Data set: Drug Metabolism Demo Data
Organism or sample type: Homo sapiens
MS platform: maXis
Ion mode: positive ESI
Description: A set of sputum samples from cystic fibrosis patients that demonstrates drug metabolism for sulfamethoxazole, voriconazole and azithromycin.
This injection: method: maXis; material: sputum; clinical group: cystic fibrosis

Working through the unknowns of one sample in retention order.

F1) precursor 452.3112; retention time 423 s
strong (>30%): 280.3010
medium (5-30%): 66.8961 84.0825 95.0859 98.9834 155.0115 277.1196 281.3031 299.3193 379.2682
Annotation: Ion formula probably C22H47NO6P+. This scan alone may not settle the call.

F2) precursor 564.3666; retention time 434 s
strong (>30%): 184.0722
medium (5-30%): 86.0959 [C5H12N+] 104.1082 113.1034 120.0916 168.0367 185.0954 [C13H13O+] 232.0152 302.1797 323.2224 [C19H31O4+]
Annotation: Ion formula probably C28H55NO8P+. Likely class: Glycerophospholipids. Estimated probability 0.60.

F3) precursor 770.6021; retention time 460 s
strong (>30%): 184.0729
medium (5-30%): 95.9504 104.1081 157.9946 161.8255 185.0752 186.0756 214.0926 351.2520 [C21H35O4+] 562.3290
Annotation: C44H85NO7P+; most likely C44H84NO7P as [M+H]+. No structure assigned. Likely class: Glycerophospholipids. Estimated probability 0.75.

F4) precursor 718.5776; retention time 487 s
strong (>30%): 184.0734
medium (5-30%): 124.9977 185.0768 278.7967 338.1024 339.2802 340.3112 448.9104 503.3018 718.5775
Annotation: C40H81NO7P+; most likely C40H80NO7P as [M+H]+. No structure assigned. Estimated probability 0.75.

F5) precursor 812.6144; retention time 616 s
strong (>30%): 184.0732
medium (5-30%): 80.9443 169.0326 264.2654 302.8328 477.7807 627.5333 [C41H71O4+] 808.5886 809.5697 812.6130 [C46H87NO8P+ precursor]
Annotation: C46H87NO8P+; most likely C46H86NO8P as [M+H]+. No structure assigned. Estimated probability 0.75.

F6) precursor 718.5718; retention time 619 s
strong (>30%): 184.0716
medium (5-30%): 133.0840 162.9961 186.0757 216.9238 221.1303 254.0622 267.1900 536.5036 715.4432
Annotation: Ion formula probably C40H81NO7P+.

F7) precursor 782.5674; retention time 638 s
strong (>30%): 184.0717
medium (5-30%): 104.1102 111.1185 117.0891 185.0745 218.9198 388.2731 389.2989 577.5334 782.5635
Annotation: Ion formula probably C44H81NO8P+.
